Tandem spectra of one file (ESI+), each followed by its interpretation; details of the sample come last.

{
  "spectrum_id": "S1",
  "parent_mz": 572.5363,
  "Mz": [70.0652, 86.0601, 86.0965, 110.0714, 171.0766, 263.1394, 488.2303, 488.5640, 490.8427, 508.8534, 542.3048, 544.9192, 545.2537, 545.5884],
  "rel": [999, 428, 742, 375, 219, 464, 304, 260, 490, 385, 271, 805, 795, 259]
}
By mass alone: 171.0766 C7H11N2O3+, 110.0714 C5H8N3+, 86.0965 C5H12N+, 86.0601 C4H8NO+, 70.0652 C4H8N+. Often a marker: 110.0714 (histidine immonium), 86.0965 (leucine or isoleucine immonium), 70.0652 (proline immonium); isomers are possible.

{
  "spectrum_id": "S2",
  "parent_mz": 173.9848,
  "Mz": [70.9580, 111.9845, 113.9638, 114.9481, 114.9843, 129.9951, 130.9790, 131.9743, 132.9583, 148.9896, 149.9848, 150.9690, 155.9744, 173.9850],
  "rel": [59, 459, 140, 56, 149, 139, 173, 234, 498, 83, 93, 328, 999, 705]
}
Reads as inorganic or metal-containing ion.

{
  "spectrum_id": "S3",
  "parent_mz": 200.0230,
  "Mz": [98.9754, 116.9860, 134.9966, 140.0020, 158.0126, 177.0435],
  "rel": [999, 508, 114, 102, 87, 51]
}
Reads as inorganic or metal-containing ion.

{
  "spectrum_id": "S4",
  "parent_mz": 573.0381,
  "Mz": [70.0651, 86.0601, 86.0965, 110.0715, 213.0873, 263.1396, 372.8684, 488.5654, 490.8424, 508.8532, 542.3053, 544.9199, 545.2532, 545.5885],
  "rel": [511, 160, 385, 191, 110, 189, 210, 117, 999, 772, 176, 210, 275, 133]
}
By mass alone: 110.0715 C5H8N3+, 86.0965 C5H12N+, 86.0601 C4H8NO+, 70.0651 C4H8N+. Often a marker: 110.0715 (histidine immonium), 86.0965 (leucine or isoleucine immonium), 70.0651 (proline immonium); isomers are possible.

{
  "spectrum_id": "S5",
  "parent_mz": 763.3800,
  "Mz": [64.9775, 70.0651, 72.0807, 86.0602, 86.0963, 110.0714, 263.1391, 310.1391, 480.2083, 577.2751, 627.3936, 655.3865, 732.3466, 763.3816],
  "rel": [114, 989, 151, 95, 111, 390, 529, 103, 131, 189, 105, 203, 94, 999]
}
By mass alone: 110.0714 C5H8N3+, 86.0963 C5H12N+, 86.0602 C4H8NO+, 72.0807 C4H10N+, 70.0651 C4H8N+. Often a marker: 110.0714 (histidine immonium), 70.0651 (proline immonium); isomers are possible.

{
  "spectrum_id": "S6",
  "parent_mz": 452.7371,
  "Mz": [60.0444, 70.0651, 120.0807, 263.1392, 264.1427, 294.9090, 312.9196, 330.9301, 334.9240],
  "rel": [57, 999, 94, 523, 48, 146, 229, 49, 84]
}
By mass alone: 120.0807 C8H10N+, 70.0651 C4H8N+, 60.0444 C2H6NO+. Often a marker: 70.0651 (proline immonium); isomers are possible.

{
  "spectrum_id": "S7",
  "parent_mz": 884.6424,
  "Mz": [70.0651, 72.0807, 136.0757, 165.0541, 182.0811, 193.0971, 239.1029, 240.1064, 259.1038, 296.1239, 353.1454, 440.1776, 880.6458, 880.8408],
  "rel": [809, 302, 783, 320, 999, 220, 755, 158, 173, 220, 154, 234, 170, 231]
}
By mass alone: 136.0757 C8H10NO+, 72.0807 C4H10N+, 70.0651 C4H8N+. Often a marker: 136.0757 (tyrosine immonium), 70.0651 (proline immonium); isomers are possible.

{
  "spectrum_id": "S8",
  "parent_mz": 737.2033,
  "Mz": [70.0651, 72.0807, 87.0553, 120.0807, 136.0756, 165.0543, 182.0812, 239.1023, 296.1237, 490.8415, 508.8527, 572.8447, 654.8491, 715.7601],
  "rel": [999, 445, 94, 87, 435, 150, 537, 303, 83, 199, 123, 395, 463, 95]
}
By mass alone: 136.0756 C8H10NO+, 120.0807 C8H10N+, 87.0553 C3H7N2O+, 72.0807 C4H10N+, 70.0651 C4H8N+. Often a marker: 136.0756 (tyrosine immonium), 70.0651 (proline immonium); isomers are possible.

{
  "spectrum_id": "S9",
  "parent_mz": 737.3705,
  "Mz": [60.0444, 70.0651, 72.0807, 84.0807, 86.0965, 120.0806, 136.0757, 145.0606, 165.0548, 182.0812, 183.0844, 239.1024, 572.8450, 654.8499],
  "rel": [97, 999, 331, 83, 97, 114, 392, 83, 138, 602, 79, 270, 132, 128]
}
By mass alone: 136.0757 C8H10NO+, 120.0806 C8H10N+, 72.0807 C4H10N+, 70.0651 C4H8N+, 60.0444 C2H6NO+. Often a marker: 136.0757 (tyrosine immonium), 70.0651 (proline immonium); isomers are possible. Formula candidates: C34H53N6O12+ 0.08.

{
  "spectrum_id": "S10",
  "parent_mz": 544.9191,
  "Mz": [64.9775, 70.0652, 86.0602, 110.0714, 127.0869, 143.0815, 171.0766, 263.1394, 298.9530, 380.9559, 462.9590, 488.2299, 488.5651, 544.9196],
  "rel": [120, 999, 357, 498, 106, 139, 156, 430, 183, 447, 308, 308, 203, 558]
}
By mass alone: 171.0766 C7H11N2O3+, 143.0815 C6H11N2O2+, 110.0714 C5H8N3+, 86.0602 C4H8NO+, 70.0652 C4H8N+. Often a marker: 110.0714 (histidine immonium), 70.0652 (proline immonium); isomers are possible.

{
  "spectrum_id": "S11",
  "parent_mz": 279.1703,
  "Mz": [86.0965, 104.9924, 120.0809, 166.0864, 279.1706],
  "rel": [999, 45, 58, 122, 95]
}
[M+H]+ of C15H22N2O3; a weak lead is H-Leu-Phe-OH, CC(C)CC(N)C(=O)NC(Cc1ccccc1)C(=O)O or something close to it.
Chance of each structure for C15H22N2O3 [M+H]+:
- 52% H-Leu-Phe-OH, CC(C)CC(N)C(=O)NC(Cc1ccccc1)C(=O)O
- 6% H-Ile-Phe, CCC(C)C(N)C(=O)NC(Cc1ccccc1)C(=O)O
- 42% none of these

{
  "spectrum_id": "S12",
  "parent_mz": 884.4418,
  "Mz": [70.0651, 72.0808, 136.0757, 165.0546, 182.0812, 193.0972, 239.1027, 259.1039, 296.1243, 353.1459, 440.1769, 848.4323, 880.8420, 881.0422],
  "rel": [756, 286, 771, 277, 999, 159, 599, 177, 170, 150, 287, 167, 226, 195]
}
By mass alone: 136.0757 C8H10NO+, 72.0808 C4H10N+, 70.0651 C4H8N+. Often a marker: 136.0757 (tyrosine immonium), 70.0651 (proline immonium); isomers are possible.

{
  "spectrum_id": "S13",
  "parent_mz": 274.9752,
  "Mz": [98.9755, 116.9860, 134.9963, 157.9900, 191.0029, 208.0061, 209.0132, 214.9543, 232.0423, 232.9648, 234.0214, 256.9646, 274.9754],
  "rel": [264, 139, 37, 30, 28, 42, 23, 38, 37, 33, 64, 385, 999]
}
Reads as inorganic or metal-containing ion.

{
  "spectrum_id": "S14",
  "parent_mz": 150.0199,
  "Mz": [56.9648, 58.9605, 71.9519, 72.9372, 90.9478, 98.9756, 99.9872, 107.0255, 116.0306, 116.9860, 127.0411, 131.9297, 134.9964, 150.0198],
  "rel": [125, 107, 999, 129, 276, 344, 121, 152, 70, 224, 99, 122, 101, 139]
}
Reads as inorganic or metal-containing ion.

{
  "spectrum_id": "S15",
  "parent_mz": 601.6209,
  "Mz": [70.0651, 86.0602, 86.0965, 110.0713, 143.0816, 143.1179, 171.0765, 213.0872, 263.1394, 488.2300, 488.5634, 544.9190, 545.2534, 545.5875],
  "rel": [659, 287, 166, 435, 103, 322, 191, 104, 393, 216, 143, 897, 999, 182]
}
By mass alone: 171.0765 C7H11N2O3+, 143.1179 C7H15N2O+, 110.0713 C5H8N3+, 86.0602 C4H8NO+, 70.0651 C4H8N+. Often a marker: 110.0713 (histidine immonium), 70.0651 (proline immonium); isomers are possible.
